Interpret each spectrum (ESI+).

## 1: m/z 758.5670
mz 617.548 intensity 5.6 (C40H73O4+)
mz 294.315 intensity 29.6 (C20H40N+)
mz 184.073 intensity 100.0 (C5H15NO4P+)
mz 124.999 intensity 1.0
What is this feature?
Best ion formula, uncertain: C42H81NO8P+. This scan alone may not settle the call. Confidence 0.68. It comes off at 3550 s.

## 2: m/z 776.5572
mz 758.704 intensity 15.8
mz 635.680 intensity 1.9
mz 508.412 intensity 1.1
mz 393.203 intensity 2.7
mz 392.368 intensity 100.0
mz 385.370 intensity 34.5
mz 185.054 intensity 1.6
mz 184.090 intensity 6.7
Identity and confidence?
Probably PE O-38:4, C43H80NO7P, as [M+Na]+. This ion alone may not settle the call. Confidence 0.73. It comes off at 3557 s.

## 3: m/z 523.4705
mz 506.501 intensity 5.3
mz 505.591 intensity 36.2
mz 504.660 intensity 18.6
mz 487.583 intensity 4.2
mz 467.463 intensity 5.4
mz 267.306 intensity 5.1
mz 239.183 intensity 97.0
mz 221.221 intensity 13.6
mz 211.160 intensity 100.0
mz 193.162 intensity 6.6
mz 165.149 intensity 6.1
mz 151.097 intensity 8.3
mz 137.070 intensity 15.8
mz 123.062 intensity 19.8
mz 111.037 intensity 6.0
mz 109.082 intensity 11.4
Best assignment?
The ion is C33H63O4+. This scan alone may not settle the call. It comes off at 3559 s.

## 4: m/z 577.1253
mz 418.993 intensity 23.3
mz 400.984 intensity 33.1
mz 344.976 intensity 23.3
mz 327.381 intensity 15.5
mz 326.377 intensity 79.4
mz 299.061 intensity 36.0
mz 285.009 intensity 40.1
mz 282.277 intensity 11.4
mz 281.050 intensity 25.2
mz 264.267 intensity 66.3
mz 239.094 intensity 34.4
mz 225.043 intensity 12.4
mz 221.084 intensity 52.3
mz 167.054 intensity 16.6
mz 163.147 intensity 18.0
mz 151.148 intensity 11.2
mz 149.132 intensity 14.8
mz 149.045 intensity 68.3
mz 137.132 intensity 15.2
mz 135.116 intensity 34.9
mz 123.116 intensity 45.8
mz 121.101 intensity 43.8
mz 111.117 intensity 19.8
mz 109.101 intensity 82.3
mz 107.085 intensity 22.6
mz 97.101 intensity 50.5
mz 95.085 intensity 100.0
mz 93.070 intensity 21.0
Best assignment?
Small ions: 151.148 C11H19+, 149.132 C11H17+, 137.132 C10H17+, 135.116 C10H15+, 123.116 C9H15+, 121.101 C9H13+, 111.117 C8H15+, 109.101 C8H13+, 107.085 C8H11+, 97.101 C7H13+, 95.085 C7H11+, 93.070 C7H9+. It comes off at 3564 s.

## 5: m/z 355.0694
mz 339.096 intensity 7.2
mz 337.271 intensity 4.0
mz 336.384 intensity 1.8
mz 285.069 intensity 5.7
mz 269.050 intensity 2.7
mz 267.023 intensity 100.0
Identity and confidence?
Reads as siloxane background ion. This scan alone may not settle the call. Confidence 0.93. It comes off at 3565 s.

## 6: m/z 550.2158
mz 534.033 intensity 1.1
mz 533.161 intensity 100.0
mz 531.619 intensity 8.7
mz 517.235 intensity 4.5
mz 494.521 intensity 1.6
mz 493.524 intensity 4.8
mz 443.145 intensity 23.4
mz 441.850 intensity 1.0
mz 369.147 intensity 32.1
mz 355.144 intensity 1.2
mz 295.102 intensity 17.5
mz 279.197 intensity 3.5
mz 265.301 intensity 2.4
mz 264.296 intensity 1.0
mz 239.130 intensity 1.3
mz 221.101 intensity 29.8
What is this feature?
Reads as siloxane background ion. This scan alone may not settle the call. Confidence 0.93. It comes off at 3567 s.

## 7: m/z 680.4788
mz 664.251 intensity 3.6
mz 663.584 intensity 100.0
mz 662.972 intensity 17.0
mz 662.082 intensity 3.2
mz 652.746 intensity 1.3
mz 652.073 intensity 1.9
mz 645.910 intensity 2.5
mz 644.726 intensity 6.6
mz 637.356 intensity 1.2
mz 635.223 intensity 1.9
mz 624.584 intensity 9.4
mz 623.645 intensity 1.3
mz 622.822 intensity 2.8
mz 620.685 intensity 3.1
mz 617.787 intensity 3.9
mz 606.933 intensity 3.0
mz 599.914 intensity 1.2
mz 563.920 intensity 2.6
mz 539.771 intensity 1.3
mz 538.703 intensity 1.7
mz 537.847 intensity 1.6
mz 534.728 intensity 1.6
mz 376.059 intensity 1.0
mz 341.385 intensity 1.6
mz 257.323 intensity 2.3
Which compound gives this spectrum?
Best ion formula, uncertain: C42H67NO4P+. This ion alone may not settle the call. Some main peaks are unassigned, so the spectrum may be mixed. It comes off at 3571 s.

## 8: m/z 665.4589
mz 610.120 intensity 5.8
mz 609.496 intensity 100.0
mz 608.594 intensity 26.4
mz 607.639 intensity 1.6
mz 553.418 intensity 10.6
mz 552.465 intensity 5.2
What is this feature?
Best ion formula, uncertain: C42H64O4P+. What was isolated is the M+2 isotope of that ion. It comes off at 3571 s.

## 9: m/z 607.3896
mz 607.391 intensity 1.2 (C38H56O4P+ (precursor))
mz 551.328 intensity 19.6 (C34H48O4P+ (C4H8 lost))
mz 496.266 intensity 2.8
mz 495.265 intensity 100.0 (C30H40O4P+)
mz 439.203 intensity 38.9 (C26H32O4P+)
mz 383.140 intensity 6.1 (C22H24O4P+)
What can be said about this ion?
Ion C38H56O4P+, likely [M+H]+ of C38H55O4P; structure open. Confidence 0.88. It comes off at 3572 s.
Structure candidates for C38H55O4P [M+H]+, most likely first: CC(C)(C)c1ccc(OP(=O)(Oc2ccc(C(C)(C)C)cc2C(C)(C)C)Oc2ccc(C(C)(C)C)cc2C(C)(C)C)cc1 (in silico): 0.16; (2-tert-butylphenyl) bis(2,4-ditert-butylphenyl) phosphate, CC(C)(C)c1ccc(OP(=O)(Oc2ccccc2C(C)(C)C)Oc2ccc(C(C)(C)C)cc2C(C)(C)C)c(C(C)(C)C)c1: 0.04; something else: 0.80

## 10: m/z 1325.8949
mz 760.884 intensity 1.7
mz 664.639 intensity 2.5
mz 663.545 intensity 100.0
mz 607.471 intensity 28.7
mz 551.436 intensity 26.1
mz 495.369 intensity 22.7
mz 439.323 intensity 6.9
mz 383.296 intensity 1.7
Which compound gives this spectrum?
Best ion formula, uncertain: C84H127O8P2+. This ion alone may not settle the call. Some main peaks are unassigned, so the spectrum may be mixed. It comes off at 3577 s.

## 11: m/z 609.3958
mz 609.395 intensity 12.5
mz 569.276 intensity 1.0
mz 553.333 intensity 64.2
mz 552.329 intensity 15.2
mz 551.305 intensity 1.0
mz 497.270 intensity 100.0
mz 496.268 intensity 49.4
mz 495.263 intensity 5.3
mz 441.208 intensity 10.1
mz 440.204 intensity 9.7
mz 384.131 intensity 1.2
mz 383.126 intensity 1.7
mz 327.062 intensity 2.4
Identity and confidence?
Best ion formula, uncertain: C38H56O4P+. What was isolated is the M+2 isotope of that ion. It comes off at 3580 s.

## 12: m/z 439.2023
mz 439.203 intensity 66.7 (C26H32O4P+ (precursor))
mz 384.144 intensity 19.2
mz 383.141 intensity 100.0 (C22H24O4P+ (C4H8 lost))
mz 328.082 intensity 8.9
mz 327.078 intensity 58.4 (C18H16O4P+)
What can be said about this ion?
Ion C26H32O4P+, likely [M+H]+ of C26H31O4P; structure open. Confidence 0.78. It comes off at 3582 s.
Structure candidates for C26H31O4P [M+H]+, most likely first: bis(4-tert-butylphenyl) phenyl phosphate, CC(C)(C)c1ccc(OP(=O)(Oc2ccccc2)Oc2ccc(C(C)(C)C)cc2)cc1: 0.30; bis(2-tert-butylphenyl) phenyl phosphate, CC(C)(C)c1ccccc1OP(=O)(Oc1ccccc1)Oc1ccccc1C(C)(C)C: 0.12; (2,4-ditert-butylphenyl) diphenyl phosphate, CC(C)(C)c1ccc(OP(=O)(Oc2ccccc2)Oc2ccccc2)c(C(C)(C)C)c1: 0.03; something else: 0.55

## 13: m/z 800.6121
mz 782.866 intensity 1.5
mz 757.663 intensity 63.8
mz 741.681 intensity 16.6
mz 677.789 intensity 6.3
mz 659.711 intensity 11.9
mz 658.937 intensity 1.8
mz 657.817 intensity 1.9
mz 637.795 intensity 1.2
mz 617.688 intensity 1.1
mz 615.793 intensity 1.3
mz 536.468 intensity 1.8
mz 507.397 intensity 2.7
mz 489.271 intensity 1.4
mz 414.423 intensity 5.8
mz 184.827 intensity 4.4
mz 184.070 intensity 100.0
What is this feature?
Best ion formula, uncertain: C45H87NO8P+. It comes off at 3583 s.

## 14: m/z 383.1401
mz 383.140 intensity 25.4 (C22H24O4P+ (precursor))
mz 328.082 intensity 13.5
mz 327.078 intensity 100.0 (C18H16O4P+ (C4H8 lost))
Annotation?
Ion C22H24O4P+, likely [M+H]+ of C22H23O4P; structure open. This scan alone may not settle the call. Confidence 0.92. It comes off at 3585 s.
Structure candidates for C22H23O4P [M+H]+, most likely first: (2-tert-butylphenyl) diphenyl phosphate, CC(C)(C)c1ccccc1OP(=O)(Oc1ccccc1)Oc1ccccc1: 0.28; (4-tert-butylphenyl) diphenyl phosphate, CC(C)(C)c1ccc(OP(=O)(Oc2ccccc2)Oc2ccccc2)cc1: 0.20; something else: 0.52

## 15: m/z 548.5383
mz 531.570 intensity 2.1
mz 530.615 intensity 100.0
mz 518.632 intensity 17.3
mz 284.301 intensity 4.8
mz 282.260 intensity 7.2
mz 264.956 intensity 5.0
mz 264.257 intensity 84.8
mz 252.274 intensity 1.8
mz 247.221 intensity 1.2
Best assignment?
The ion is C36H70NO2+. This scan alone may not settle the call. Some main peaks are unassigned, so the spectrum may be mixed. It comes off at 3586 s.

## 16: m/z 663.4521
mz 663.452 intensity 2.3 (C42H64O4P+ (precursor))
mz 607.389 intensity 23.2 (C38H56O4P+ (C4H8 lost))
mz 551.327 intensity 78.5 (C34H48O4P+)
mz 495.264 intensity 100.0 (C30H40O4P+)
mz 439.202 intensity 12.7 (C26H32O4P+)
Which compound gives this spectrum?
[M+H]+ of C42H63O4P; probably Tris(2,4-di-tert-butylphenyl)phosphate, CC(C)(C)c1ccc(OP(=O)(Oc2ccc(C(C)(C)C)cc2C(C)(C)C)Oc2ccc(C(C)(C)C)cc2C(C)(C)C)c(C(C)(C)C)c1 or a near isomer. Class: Organic phosphoric acids and derivatives. Confidence 0.75. It comes off at 3629 s.
Structure candidates for C42H63O4P [M+H]+, most likely first: Tris(2,4-di-tert-butylphenyl)phosphate, CC(C)(C)c1ccc(OP(=O)(Oc2ccc(C(C)(C)C)cc2C(C)(C)C)Oc2ccc(C(C)(C)C)cc2C(C)(C)C)c(C(C)(C)C)c1: 0.40; tris(3,5-ditert-butylphenyl) phosphate, CC(C)(C)c1cc(OP(=O)(Oc2cc(C(C)(C)C)cc(C(C)(C)C)c2)Oc2cc(C(C)(C)C)cc(C(C)(C)C)c2)cc(C(C)(C)C)c1: 0.04; something else: 0.56

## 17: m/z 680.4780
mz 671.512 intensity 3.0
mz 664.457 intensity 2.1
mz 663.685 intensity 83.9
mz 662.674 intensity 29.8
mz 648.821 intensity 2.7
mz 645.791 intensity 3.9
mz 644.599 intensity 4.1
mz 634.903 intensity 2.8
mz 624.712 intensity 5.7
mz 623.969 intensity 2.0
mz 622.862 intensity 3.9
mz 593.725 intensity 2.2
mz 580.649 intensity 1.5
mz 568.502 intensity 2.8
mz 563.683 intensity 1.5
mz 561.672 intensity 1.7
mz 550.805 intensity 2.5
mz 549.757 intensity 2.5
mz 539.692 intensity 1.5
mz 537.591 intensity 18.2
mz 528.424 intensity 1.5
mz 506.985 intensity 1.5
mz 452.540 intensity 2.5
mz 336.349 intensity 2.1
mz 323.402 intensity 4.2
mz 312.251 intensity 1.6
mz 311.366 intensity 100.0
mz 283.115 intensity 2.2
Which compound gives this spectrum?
Best ion formula, uncertain: C42H67NO4P+. This ion alone may not settle the call. Some main peaks are unassigned, so the spectrum may be mixed. It comes off at 3634 s.

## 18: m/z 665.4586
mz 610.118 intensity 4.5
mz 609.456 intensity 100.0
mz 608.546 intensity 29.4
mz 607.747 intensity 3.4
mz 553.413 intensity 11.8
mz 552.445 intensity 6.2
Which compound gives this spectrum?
The ion is C42H64O4P+. What was isolated is the M+2 isotope of that ion. It comes off at 3635 s.

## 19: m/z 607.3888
mz 551.326 intensity 8.0 (C34H48O4P+ (C4H8 lost))
mz 495.264 intensity 100.0 (C30H40O4P+)
mz 439.202 intensity 60.9 (C26H32O4P+)
mz 383.139 intensity 17.7 (C22H24O4P+)
mz 327.077 intensity 2.4
mz 149.132 intensity 1.5
mz 137.132 intensity 1.0
mz 136.120 intensity 1.7
mz 135.116 intensity 3.6
mz 123.116 intensity 2.7
mz 122.104 intensity 1.2
mz 121.101 intensity 4.3 (C9H13+)
mz 111.116 intensity 2.9
mz 110.104 intensity 2.2
mz 109.101 intensity 6.9 (C8H13+)
mz 107.085 intensity 1.3
mz 98.104 intensity 1.3
mz 97.101 intensity 5.5 (C7H13+)
mz 96.089 intensity 2.8
mz 95.085 intensity 11.5 (C7H11+)
mz 93.070 intensity 1.6
Best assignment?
Ion C38H56O4P+, likely [M+H]+ of C38H55O4P; structure open. Confidence 0.85. It comes off at 3635 s.
Structure candidates for C38H55O4P [M+H]+, most likely first: CC(C)(C)c1ccc(OP(=O)(Oc2ccc(C(C)(C)C)cc2C(C)(C)C)Oc2ccc(C(C)(C)C)cc2C(C)(C)C)cc1 (in silico): 0.16; (2-tert-butylphenyl) bis(2,4-ditert-butylphenyl) phosphate, CC(C)(C)c1ccc(OP(=O)(Oc2ccccc2C(C)(C)C)Oc2ccc(C(C)(C)C)cc2C(C)(C)C)c(C(C)(C)C)c1: 0.04; something else: 0.80

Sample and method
Organism: Homo sapiens
Acquired on: LTQ Orbitrap Velos
Material: primary lung fibroblasts
Treatment: icMERS-CoV infection
Time: 24 h
Method: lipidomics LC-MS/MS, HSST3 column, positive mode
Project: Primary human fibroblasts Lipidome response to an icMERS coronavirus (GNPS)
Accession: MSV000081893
